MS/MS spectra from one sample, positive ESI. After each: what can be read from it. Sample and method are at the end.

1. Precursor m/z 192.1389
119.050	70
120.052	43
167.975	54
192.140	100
The ion is C12H18NO+. Retention 443 s.

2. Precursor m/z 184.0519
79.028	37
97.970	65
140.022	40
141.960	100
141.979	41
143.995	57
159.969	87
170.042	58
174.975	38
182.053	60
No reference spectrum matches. Formula: undetermined. Retention 140 s.

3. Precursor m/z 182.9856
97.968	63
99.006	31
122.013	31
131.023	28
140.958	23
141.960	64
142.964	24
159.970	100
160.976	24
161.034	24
Likely inorganic or metal-containing ion. This scan alone may not settle the call. Estimated probability 0.78. Retention 87 s.

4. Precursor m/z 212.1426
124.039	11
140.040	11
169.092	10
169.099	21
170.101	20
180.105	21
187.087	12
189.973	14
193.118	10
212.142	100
The ion is C15H18N+. This scan alone may not settle the call. Retention 389 s.

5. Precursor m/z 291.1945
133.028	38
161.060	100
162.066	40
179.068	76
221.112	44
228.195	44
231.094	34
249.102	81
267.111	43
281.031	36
The ion is C18H27O3+. This scan alone may not settle the call. Some main peaks are unassigned, so the spectrum may be mixed. Retention 57 s.

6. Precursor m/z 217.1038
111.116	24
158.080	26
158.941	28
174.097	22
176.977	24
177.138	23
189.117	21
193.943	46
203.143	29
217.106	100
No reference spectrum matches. Formula: undetermined. Mass differences fit HNCO to 174.097. Retention 379 s.

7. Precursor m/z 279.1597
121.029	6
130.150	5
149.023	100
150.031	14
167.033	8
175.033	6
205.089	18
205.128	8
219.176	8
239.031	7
Ion C16H23O4+, likely [M+H]+ of C16H22O4; structure open. This scan alone may not settle the call. Estimated probability 0.93. Retention 391 s.
Peaks:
  149.023: C8H5O3+ (loss of C8H18O)
  121.029: C7H5O2+ (loss of C9H18O2)

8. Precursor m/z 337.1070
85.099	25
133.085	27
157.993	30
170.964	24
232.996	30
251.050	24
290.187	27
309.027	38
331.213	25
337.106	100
Ion formula probably C18H18NaO5+. Another ion of the same compound would help confirm this. Some main peaks are unassigned, so the spectrum may be mixed. Retention 93 s.

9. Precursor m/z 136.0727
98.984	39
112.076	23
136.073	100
Ion formula probably C6H11NNaO+. This scan alone may not settle the call. Retention 416 s.

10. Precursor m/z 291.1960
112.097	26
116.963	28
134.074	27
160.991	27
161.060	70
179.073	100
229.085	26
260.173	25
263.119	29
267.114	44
The ion is C18H27O3+. Some main peaks are unassigned, so the spectrum may be mixed. Retention 60 s.

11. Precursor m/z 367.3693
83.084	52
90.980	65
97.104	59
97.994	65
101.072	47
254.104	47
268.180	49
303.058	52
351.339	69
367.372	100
Ion formula probably C23H47N2O+. Some main peaks are unassigned, so the spectrum may be mixed. Retention 401 s.

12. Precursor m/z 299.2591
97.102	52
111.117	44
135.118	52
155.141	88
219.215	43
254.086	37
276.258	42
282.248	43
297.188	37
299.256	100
The ion is C18H35O3+. Some main peaks are unassigned, so the spectrum may be mixed. Retention 414 s.

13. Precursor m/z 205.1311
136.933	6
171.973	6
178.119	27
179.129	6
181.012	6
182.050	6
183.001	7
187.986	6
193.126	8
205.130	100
The ion is C10H18N2NaO+. Another ion of the same compound would help confirm this. Retention 206 s.

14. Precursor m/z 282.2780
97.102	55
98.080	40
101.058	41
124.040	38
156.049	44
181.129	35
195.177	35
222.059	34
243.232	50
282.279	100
Ion formula probably C18H36NO+. This scan alone may not settle the call. Some main peaks are unassigned, so the spectrum may be mixed. Retention 449 s.

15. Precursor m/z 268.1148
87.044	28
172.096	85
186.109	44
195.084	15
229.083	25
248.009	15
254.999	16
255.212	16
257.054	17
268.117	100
Ion formula probably C11H19NNaO5+. Another ion of the same compound would help confirm this. Retention 177 s.

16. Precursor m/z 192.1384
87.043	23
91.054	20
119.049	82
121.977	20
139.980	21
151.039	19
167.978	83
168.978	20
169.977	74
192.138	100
Ion formula probably C12H18NO+. Some main peaks are unassigned, so the spectrum may be mixed. Retention 237 s.

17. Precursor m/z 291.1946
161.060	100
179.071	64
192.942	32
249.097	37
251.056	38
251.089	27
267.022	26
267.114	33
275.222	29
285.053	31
[M+H]+ of C18H26O3; a weak lead is Octinoxate, CCCCC(CC)COC(=O)C=Cc1ccc(OC)cc1 or something close to it. Some main peaks are unassigned, so the spectrum may be mixed. Retention 73 s.

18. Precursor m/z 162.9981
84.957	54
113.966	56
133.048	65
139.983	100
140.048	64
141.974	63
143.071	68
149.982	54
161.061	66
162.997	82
Likely inorganic or metal-containing ion. This scan alone may not settle the call. Estimated probability 0.64. Retention 134 s.

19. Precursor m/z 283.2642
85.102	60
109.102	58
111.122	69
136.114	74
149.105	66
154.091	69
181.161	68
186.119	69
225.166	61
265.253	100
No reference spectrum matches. Formula: undetermined. Mass differences fit H2O to 265.253. Small ions: 109.102 C8H13+, 85.102 C6H13+. Retention 405 s.

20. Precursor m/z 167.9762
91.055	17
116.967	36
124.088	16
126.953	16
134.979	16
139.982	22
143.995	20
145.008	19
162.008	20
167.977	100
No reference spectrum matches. Formula: undetermined. Mass differences fit CO to 139.982. Retention 156 s.

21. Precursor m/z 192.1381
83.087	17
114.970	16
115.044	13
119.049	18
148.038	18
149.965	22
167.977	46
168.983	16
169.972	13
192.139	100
Ion formula probably C12H18NO+. This scan alone may not settle the call. Some main peaks are unassigned, so the spectrum may be mixed. Retention 221 s.

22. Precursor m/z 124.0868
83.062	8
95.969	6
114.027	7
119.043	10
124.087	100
Ion formula probably C6H10N3+. Retention 359 s.

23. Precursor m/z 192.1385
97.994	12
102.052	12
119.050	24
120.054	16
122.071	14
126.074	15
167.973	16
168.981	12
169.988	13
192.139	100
Ion formula probably C12H18NO+. Retention 330 s.

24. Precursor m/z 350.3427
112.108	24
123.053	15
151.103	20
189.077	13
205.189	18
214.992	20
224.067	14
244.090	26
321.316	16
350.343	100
Ion formula probably C23H44NO+. Another ion of the same compound would help confirm this. Retention 444 s.

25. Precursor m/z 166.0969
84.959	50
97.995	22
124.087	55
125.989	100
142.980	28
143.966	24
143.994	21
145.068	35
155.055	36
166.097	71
Ion formula probably C8H12N3O+. This scan alone may not settle the call. Some main peaks are unassigned, so the spectrum may be mixed. Retention 287 s.

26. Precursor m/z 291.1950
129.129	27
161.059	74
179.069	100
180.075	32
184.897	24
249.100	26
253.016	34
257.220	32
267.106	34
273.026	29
Ion formula probably C18H27O3+. Some main peaks are unassigned, so the spectrum may be mixed. Retention 54 s.

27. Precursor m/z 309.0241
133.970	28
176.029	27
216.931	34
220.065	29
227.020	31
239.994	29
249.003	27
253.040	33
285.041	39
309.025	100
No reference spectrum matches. Formula: undetermined. Mass differences fit C2H4O2 to 249.003. Retention 97 s.

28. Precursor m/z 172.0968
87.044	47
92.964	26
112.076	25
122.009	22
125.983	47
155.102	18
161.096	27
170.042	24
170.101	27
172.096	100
Ion C8H14NO3+, likely [M+H]+ of C8H13NO3; structure open. Some main peaks are unassigned, so the spectrum may be mixed. Retention 166 s.

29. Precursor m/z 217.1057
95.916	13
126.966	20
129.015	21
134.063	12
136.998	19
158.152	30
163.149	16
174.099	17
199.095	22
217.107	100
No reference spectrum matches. Formula: undetermined. Mass differences fit H2O to 199.095, HNCO to 174.099. Retention 385 s.

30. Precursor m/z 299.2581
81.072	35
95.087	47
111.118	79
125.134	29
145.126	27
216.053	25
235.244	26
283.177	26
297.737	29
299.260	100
Ion formula probably C18H35O3+. Some main peaks are unassigned, so the spectrum may be mixed. Retention 405 s.

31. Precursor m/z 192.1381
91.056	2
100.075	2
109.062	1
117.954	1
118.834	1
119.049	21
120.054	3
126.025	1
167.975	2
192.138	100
[M+H]+ of C12H17NO, probably DEET, CCN(CC)C(=O)c1cccc(C)c1. This scan alone may not settle the call. Estimated probability 0.82. Retention 265 s.
Ranked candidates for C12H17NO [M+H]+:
  DEET, CCN(CC)C(=O)c1cccc(C)c1, p=82%
  other, p=18%
Peaks:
  192.138: C12H18NO+ precursor
  119.049: C8H7O+ (*C(=O)c1cccc(C)c1)
  100.075: C5H10NO+ (*C(=O)N(CC)CC)

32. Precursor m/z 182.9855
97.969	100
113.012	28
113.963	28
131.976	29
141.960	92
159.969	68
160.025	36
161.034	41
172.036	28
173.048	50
Likely inorganic or metal-containing ion. This scan alone may not settle the call. Estimated probability 0.78. Retention 90 s.

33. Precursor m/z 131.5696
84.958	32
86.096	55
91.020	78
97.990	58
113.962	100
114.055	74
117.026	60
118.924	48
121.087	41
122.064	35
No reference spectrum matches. Formula: undetermined. Retention 99 s.

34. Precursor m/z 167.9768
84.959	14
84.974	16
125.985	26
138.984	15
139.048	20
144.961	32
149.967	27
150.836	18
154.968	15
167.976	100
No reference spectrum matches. Formula: undetermined. Mass differences fit H2O to 149.967. Retention 168 s.

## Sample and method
Species: Pan troglodytes
MS platform: maXis
Study design: Skin swabs from Hadza people and from chimpanzees, plus environmental items such as repellents, were profiled by untargeted LC-MS/MS. The design compares skin of different body sites and species against control blanks.
Preparation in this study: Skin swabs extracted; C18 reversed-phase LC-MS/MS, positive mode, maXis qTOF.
Sample metadata: material: skin swab; method: C18 reversed-phase, positive mode, maXis
Dataset: Skin of the Hadza - C18-LC-MS/MS Positive Polarity
Keywords: food, honey, plants, environment
